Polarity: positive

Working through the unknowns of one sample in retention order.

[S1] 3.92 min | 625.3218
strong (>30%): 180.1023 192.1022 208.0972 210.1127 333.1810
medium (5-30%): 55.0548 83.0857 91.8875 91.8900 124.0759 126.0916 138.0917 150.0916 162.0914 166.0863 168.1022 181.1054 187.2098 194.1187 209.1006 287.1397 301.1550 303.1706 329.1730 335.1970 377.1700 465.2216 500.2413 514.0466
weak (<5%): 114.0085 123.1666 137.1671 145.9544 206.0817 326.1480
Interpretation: Best ion formula, uncertain: C33H45N4O8+. This spectrum alone may not be enough to confirm it. (p = 0.60).
Annotated peaks: 377.1700 = C19H25N2O6+ | 335.1970 = C18H27N2O4+ | 333.1810 = C18H25N2O4+ | 303.1706 = C17H23N2O3+ | 301.1550 = C17H21N2O3+ | 287.1397 = C16H19N2O3+ | 210.1127 = C11H16NO3+ | 208.0972 = C11H14NO3+ | 206.0817 = C11H12NO3+ | 194.1187 = C11H16NO2+ | 192.1022 = C11H14NO2+ | 180.1023 = C10H14NO2+ | 168.1022 = C9H14NO2+ | 166.0863 = C9H12NO2+ | 162.0914 = C10H12NO+ | 150.0916 = C9H12NO+ | 138.0917 = C8H12NO+ | 126.0916 = C7H12NO+ | 124.0759 = C7H10NO+ | 83.0857 = C6H11+ | 55.0548 = C4H7+

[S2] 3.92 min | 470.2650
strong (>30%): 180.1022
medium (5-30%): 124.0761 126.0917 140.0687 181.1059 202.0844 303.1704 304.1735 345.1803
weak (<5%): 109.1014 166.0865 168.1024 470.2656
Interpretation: Best ion formula, uncertain: C26H36N3O5+. (p = 0.81).
Annotated peaks: 470.2656 = precursor | 345.1803 = C19H25N2O4+ | 303.1704 = C17H23N2O3+ | 180.1022 = C10H14NO2+ | 168.1024 = C9H14NO2+ | 166.0865 = C9H12NO2+ | 126.0917 = C7H12NO+ | 124.0761 = C7H10NO+ | 109.1014 = C8H13+

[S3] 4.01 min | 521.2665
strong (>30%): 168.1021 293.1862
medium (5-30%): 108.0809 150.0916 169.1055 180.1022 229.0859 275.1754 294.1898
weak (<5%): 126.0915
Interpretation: Small ions: 150.0916 C9H12NO+, 108.0809 C7H10N+.

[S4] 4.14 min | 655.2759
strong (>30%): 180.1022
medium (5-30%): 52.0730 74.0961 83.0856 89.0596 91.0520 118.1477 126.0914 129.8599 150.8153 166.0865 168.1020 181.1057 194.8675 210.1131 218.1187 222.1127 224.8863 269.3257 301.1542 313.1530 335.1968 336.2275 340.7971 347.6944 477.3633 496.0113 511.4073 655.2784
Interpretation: Small ions: 126.0914 C7H12NO+, 89.0596 C4H9O2+, 83.0856 C6H11+, 74.0961 C4H12N+.

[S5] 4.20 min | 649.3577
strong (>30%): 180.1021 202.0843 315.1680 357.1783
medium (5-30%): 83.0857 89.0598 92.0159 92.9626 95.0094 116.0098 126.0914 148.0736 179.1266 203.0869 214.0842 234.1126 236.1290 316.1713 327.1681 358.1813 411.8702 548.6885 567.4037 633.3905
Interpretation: Small ions: 126.0914 C7H12NO+, 89.0598 C4H9O2+, 83.0857 C6H11+.

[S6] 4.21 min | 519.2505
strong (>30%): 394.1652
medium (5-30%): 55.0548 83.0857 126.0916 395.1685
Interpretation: Tentative formulas, best first: C25H40N2NaO6S+ (97% of fragment height). Small ions: 126.0916 C7H12NO+, 83.0857 C6H11+, 55.0548 C4H7+.

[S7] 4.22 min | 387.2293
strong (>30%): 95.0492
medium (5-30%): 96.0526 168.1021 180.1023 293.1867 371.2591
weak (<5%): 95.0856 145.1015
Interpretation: Likely formula C22H30N2O4 ([M+H]+, ion C22H31N2O4+). (p = 0.88).
Annotated peaks: 293.1867 = C16H25N2O3+ loss of C6H6O | 180.1023 = C10H14NO2+ | 168.1021 = C9H14NO2+ | 145.1015 = C11H13+ | 95.0856 = C7H11+ | 95.0492 = C6H7O+

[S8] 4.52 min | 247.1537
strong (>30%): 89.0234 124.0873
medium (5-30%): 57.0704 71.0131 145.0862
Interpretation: [M+H]+ of C12H22O5; best candidate, uncertain: dibutyl (s)-malate, CCCCOC(=O)CC(O)C(=O)OCCCC. Likely class: Hydroxy acids and derivatives. (p = 0.67).
Annotated peaks: 145.0862 = C7H13O3+ | 89.0234 = C3H5O3+ | 71.0131 = C3H3O2+ | 57.0704 = C4H9+
Candidates for C12H22O5 [M+H]+, with the chance of each: dibutyl (s)-malate, CCCCOC(=O)CC(O)C(=O)OCCCC (0.67) | other (0.33)

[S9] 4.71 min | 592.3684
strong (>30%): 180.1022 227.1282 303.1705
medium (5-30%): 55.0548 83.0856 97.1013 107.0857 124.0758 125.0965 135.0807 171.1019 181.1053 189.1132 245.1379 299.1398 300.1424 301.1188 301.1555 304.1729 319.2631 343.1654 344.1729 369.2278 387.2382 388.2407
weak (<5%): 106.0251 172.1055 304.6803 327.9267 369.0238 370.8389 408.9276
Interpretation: Ion formula C29H54NO11+; adduct and structure open. A better scan would help confirm this. (p = 0.93).
Annotated peaks: 387.2382 = C20H35O7+ | 369.2278 = C20H33O6+ | 319.2631 = C21H35O2+ | 245.1379 = C12H21O5+ | 227.1282 = C12H19O4+ | 189.1132 = C9H17O4+ | 180.1022 = C10H14NO2+ | 171.1019 = C9H15O3+ | 135.0807 = C9H11O+ | 125.0965 = C8H13O+ | 107.0857 = C8H11+ | 97.1013 = C7H13+ | 83.0856 = C6H11+ | 55.0548 = C4H7+
